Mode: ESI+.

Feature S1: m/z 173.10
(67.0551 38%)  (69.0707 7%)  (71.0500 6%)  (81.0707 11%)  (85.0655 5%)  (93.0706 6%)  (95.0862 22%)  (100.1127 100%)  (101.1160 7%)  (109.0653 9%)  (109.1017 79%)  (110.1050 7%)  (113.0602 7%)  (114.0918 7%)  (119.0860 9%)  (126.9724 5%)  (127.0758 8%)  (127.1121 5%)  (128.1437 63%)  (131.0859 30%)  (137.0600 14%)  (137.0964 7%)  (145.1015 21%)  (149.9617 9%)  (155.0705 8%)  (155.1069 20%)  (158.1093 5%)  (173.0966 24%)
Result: Low-mass fragments fit 109.1017 C8H13+, 100.1127 C6H14N+, 95.0862 C7H11+, 81.0707 C6H9+, 71.0500 C4H7O+, 69.0707 C5H9+, 67.0551 C5H7+. Retention 1949 s.

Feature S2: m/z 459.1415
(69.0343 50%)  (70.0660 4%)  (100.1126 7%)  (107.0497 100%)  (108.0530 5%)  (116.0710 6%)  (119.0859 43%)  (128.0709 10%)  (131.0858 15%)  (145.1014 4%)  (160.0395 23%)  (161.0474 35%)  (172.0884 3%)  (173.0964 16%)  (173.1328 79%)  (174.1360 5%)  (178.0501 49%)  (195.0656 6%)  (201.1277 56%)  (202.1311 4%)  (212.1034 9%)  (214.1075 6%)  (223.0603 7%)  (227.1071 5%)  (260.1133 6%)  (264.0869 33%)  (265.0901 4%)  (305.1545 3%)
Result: Low-mass fragments fit 173.1328 C13H17+, 131.0858 C10H11+, 128.0709 C6H10NO2+, 119.0859 C9H11+, 116.0710 C5H10NO2+, 107.0497 C7H7O+, 100.1126 C6H14N+, 69.0343 C4H5O+. Retention 1950 s.

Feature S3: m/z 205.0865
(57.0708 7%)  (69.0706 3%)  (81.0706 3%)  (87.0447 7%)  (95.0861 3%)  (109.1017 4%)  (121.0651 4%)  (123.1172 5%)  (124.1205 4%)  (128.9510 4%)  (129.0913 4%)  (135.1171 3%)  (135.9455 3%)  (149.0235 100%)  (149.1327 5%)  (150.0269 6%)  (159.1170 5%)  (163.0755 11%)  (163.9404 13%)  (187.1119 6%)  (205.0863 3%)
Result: Low-mass fragments fit 87.0447 C4H7O2+, 57.0708 C4H9+. Retention 1950 s.

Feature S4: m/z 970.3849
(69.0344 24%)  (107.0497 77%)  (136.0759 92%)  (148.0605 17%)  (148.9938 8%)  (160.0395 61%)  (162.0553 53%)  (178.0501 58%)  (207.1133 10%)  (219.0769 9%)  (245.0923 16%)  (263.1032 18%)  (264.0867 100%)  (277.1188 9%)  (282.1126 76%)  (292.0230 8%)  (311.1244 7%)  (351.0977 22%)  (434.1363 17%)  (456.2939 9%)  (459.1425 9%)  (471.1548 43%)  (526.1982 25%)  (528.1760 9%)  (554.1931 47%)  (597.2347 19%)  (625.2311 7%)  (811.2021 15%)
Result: Low-mass fragments fit 107.0497 C7H7O+, 69.0344 C4H5O+. Retention 1951 s.

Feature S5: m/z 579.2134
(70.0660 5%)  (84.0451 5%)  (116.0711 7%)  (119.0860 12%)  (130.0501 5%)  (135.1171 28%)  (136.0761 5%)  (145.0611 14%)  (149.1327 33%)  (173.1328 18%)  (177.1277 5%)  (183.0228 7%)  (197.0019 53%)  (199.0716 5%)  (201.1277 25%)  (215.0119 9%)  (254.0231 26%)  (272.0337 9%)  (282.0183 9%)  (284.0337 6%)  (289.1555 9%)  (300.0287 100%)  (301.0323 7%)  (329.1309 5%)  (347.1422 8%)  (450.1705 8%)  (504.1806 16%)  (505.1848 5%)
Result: Low-mass fragments fit 173.1328 C13H17+, 145.0611 C5H9N2O3+, 136.0761 C8H10NO+, 130.0501 C5H8NO3+, 119.0860 C9H11+, 116.0711 C5H10NO2+, 84.0451 C4H6NO+, 70.0660 C4H8N+. Retention 1951 s.

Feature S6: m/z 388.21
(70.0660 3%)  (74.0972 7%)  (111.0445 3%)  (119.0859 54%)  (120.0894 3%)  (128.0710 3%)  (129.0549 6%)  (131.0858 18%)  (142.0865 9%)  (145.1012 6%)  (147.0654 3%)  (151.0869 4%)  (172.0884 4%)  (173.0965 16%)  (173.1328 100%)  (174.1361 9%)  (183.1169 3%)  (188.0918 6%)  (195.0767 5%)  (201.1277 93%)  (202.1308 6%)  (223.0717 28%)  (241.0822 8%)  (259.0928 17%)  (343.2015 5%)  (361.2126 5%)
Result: Low-mass fragments fit 173.1328 C13H17+, 145.1012 C11H13+, 131.0858 C10H11+, 129.0549 C6H9O3+, 119.0859 C9H11+, 74.0972 C4H12N+. Retention 1953 s.

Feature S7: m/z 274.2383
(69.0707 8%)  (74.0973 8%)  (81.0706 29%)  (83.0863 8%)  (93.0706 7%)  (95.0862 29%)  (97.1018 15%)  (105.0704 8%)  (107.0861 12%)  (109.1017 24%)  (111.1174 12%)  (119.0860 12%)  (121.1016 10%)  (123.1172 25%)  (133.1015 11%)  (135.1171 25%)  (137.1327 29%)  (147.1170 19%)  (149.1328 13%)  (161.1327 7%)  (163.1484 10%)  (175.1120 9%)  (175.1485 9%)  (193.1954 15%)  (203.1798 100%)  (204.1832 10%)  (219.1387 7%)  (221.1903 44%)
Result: Low-mass fragments fit 111.1174 C8H15+, 97.1018 C7H13+, 83.0863 C6H11+, 74.0973 C4H12N+, 69.0707 C5H9+. Retention 1953 s.

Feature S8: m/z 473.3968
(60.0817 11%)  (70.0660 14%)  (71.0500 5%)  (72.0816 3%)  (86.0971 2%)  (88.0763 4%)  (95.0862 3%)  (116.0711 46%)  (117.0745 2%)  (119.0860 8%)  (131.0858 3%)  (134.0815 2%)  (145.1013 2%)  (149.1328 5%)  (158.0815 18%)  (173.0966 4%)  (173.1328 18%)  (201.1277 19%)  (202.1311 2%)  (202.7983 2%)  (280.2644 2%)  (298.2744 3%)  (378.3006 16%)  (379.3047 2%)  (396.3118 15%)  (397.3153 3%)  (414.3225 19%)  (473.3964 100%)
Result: Low-mass fragments fit 173.1328 C13H17+, 131.0858 C10H11+, 119.0860 C9H11+, 116.0711 C5H10NO2+, 95.0862 C7H11+, 88.0763 C4H10NO+, 72.0816 C4H10N+, 71.0500 C4H7O+, 70.0660 C4H8N+, 60.0817 C3H10N+. Commonly read as 70.0660 (proline immonium), though other structures fit. Retention 1953 s.

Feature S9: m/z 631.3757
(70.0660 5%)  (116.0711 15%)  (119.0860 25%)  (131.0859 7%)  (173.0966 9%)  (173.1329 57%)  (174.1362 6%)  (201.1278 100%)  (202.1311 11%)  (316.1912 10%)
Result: Low-mass fragments fit 173.1329 C13H17+, 131.0859 C10H11+, 119.0860 C9H11+, 116.0711 C5H10NO2+. Retention 1954 s.

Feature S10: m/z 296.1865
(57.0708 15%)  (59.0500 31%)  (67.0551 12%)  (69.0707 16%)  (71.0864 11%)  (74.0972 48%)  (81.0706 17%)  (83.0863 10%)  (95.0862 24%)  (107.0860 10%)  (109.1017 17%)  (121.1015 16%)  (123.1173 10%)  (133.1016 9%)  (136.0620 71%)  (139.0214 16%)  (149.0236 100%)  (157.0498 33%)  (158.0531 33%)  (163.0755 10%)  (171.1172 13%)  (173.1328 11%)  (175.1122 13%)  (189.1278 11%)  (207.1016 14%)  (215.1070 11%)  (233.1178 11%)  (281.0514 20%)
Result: Low-mass fragments fit 173.1328 C13H17+, 133.1016 C10H13+, 123.1173 C9H15+, 121.1015 C9H13+, 109.1017 C8H13+, 107.0860 C8H11+, 95.0862 C7H11+, 83.0863 C6H11+, 81.0706 C6H9+, 74.0972 C4H12N+, 71.0864 C5H11+, 69.0707 C5H9+, 67.0551 C5H7+, 59.0500 C3H7O+, 57.0708 C4H9+. Retention 1954 s.

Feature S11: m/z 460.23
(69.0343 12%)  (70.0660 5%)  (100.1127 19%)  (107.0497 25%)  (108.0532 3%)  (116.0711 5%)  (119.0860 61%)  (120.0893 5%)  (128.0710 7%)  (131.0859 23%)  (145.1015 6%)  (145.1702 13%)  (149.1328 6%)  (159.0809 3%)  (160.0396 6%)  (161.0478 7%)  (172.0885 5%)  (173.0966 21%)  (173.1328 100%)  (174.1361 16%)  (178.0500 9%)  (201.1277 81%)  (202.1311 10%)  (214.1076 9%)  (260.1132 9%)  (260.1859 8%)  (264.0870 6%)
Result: Low-mass fragments fit 173.1328 C13H17+, 145.1702 C8H21N2+, 145.1015 C11H13+, 131.0859 C10H11+, 128.0710 C6H10NO2+, 119.0860 C9H11+, 107.0497 C7H7O+, 100.1127 C6H14N+, 70.0660 C4H8N+, 69.0343 C4H5O+. Retention 1955 s.

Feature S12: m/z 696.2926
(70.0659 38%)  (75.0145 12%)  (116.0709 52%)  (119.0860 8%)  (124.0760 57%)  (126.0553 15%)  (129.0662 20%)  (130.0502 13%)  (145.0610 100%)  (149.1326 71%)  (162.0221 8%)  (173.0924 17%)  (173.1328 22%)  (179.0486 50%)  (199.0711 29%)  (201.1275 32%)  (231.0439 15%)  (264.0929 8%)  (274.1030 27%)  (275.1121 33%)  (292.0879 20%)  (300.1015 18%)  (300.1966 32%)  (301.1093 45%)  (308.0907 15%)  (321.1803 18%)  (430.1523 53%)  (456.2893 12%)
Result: Low-mass fragments fit 173.1328 C13H17+, 173.0924 C7H13N2O3+, 145.0610 C5H9N2O3+, 130.0502 C5H8NO3+, 129.0662 C5H9N2O2+, 126.0553 C6H8NO2+, 124.0760 C7H10NO+, 119.0860 C9H11+, 116.0709 C5H10NO2+, 70.0659 C4H8N+. Commonly read as 70.0659 (proline immonium), though other structures fit. Retention 1955 s.

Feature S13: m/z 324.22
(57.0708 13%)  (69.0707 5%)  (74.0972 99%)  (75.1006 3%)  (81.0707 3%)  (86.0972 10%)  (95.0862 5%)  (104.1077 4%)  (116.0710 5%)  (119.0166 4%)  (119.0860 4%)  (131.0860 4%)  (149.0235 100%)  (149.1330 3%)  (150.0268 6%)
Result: Low-mass fragments fit 86.0972 C5H12N+, 74.0972 C4H12N+, 57.0708 C4H9+. Retention 1956 s.

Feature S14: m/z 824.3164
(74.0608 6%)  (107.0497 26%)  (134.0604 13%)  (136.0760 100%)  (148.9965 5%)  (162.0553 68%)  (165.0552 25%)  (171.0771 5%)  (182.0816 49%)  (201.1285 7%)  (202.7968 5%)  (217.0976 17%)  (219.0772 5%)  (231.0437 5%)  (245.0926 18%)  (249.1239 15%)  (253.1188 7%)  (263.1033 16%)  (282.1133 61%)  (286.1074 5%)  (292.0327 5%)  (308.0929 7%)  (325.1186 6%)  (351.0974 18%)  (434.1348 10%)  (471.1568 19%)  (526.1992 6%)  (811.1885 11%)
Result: Low-mass fragments fit 136.0760 C8H10NO+, 107.0497 C7H7O+, 74.0608 C3H8NO+. Commonly read as 136.0760 (tyrosine immonium), though other structures fit. Retention 1956 s.

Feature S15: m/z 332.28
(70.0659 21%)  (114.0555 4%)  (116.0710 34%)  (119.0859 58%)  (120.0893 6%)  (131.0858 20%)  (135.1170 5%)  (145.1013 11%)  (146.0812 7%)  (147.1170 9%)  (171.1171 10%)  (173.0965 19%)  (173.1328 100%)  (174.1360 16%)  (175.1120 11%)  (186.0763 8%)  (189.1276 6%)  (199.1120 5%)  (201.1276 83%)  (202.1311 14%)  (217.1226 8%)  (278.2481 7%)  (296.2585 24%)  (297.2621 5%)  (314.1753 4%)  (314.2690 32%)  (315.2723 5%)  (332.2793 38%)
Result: Low-mass fragments fit 146.0812 C6H12NO3+, 131.0858 C10H11+, 119.0859 C9H11+, 116.0710 C5H10NO2+, 70.0659 C4H8N+. Commonly read as 70.0659 (proline immonium), though other structures fit. Retention 1957 s.

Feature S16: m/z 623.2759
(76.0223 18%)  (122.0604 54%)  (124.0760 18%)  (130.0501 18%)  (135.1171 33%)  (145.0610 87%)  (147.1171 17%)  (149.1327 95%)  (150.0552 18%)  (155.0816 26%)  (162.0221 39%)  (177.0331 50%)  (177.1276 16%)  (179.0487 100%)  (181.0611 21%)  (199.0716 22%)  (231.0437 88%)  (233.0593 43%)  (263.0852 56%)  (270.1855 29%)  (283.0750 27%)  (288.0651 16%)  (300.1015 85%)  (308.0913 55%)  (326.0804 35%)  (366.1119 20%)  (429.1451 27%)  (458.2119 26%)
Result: Low-mass fragments fit 147.1171 C11H15+, 145.0610 C5H9N2O3+, 130.0501 C5H8NO3+, 124.0760 C7H10NO+, 122.0604 C7H8NO+. Retention 1957 s.

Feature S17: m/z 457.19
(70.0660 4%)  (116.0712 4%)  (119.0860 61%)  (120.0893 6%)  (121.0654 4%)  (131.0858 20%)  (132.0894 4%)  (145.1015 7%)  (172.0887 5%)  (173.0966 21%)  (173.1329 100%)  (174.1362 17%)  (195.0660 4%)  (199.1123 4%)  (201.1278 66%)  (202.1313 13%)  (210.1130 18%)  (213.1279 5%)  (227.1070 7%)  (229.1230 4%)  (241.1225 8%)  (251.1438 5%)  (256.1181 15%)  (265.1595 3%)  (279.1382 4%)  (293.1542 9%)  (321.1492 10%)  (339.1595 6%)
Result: Low-mass fragments fit 173.1329 C13H17+, 145.1015 C11H13+, 131.0858 C10H11+, 119.0860 C9H11+. Retention 1958 s.

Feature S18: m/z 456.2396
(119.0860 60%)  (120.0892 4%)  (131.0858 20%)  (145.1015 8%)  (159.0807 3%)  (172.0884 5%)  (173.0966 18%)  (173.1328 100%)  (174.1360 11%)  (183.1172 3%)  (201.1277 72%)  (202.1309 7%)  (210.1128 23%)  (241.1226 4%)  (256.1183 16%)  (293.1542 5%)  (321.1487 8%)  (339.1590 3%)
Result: Low-mass fragments fit 173.1328 C13H17+, 145.1015 C11H13+, 131.0858 C10H11+, 119.0860 C9H11+. Retention 1962 s.

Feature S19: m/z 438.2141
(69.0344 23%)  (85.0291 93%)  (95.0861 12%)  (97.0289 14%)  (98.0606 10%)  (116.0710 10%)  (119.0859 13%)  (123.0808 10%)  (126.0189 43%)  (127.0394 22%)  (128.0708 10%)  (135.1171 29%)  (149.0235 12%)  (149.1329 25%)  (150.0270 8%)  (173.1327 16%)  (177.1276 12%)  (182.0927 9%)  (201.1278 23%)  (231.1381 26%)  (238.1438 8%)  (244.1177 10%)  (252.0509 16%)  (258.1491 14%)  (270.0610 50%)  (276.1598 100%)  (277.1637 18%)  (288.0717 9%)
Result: Low-mass fragments fit 173.1327 C13H17+, 127.0394 C6H7O3+, 126.0189 C5H4NO3+, 123.0808 C8H11O+, 119.0859 C9H11+, 116.0710 C5H10NO2+, 98.0606 C5H8NO+, 97.0289 C5H5O2+, 95.0861 C7H11+, 85.0291 C4H5O2+, 69.0344 C4H5O+. Retention 1963 s.

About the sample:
Source: Aspergillus aculeatus
MS platform: Q Exactive
Project: FAC-MS A terreus
Accession: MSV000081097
